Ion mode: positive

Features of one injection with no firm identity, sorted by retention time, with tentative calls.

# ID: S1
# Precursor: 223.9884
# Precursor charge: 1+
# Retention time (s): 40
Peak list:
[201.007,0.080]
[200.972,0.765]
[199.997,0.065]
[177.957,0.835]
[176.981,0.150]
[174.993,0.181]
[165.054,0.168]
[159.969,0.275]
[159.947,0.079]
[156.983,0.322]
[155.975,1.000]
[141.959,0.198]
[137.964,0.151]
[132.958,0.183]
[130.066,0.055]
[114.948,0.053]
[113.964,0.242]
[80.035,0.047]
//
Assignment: Reads as inorganic or metal-containing ion.

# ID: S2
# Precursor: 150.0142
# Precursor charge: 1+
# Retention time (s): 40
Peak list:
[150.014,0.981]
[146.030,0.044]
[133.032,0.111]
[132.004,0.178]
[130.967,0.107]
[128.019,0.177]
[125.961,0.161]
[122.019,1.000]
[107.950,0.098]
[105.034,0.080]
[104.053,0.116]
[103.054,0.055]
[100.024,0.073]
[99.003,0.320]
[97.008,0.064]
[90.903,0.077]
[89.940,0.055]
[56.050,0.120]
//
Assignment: Precursor loses H2O to 132.004, CO to 122.019.

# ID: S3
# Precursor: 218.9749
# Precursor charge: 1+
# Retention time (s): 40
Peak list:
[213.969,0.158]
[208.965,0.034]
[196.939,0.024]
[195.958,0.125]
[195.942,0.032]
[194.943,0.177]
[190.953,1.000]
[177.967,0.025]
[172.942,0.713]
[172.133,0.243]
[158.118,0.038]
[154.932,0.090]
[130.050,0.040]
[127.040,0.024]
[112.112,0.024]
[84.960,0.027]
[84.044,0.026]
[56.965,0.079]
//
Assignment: Reads as inorganic or metal-containing ion.

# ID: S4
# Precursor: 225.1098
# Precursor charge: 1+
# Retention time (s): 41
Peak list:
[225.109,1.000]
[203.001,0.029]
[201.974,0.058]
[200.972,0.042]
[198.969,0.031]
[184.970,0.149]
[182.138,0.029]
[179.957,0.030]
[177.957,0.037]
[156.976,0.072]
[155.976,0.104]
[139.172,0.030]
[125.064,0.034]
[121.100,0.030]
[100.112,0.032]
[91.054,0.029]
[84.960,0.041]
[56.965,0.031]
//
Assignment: Best ion formula, uncertain: C10H18NaO4+. The call may need more than this one scan.

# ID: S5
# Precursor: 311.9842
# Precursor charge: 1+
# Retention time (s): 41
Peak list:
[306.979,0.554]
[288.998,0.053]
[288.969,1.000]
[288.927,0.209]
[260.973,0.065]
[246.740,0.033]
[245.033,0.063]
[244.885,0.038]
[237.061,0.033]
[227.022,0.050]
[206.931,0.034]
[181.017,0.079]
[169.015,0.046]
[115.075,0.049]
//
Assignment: Reads as inorganic or metal-containing ion.

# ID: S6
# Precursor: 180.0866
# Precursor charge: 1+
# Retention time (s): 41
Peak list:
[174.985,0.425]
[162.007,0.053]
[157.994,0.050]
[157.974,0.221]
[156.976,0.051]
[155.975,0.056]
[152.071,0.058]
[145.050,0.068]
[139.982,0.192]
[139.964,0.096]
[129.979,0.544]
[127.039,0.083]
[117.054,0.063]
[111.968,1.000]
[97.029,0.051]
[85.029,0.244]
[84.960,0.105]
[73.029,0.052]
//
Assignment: Best ion formula, uncertain: C6H14NO5+. Much of the strong signal is not assigned to this ion.

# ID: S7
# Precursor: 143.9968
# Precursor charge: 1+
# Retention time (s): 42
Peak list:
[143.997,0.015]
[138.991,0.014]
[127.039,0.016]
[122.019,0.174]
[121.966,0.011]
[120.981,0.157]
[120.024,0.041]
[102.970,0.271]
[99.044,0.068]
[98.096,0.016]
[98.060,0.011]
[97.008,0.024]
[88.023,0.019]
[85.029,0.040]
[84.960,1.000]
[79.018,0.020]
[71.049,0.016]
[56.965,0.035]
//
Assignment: Reads as inorganic or metal-containing ion.

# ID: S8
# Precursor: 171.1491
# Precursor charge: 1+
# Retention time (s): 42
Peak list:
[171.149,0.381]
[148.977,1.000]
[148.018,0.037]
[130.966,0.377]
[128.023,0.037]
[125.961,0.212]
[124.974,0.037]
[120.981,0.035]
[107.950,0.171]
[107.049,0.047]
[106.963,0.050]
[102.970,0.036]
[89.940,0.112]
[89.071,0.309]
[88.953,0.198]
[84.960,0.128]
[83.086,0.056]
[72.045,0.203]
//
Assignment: Best ion formula, uncertain: C9H19N2O+. Much of the strong signal is not assigned to this ion.
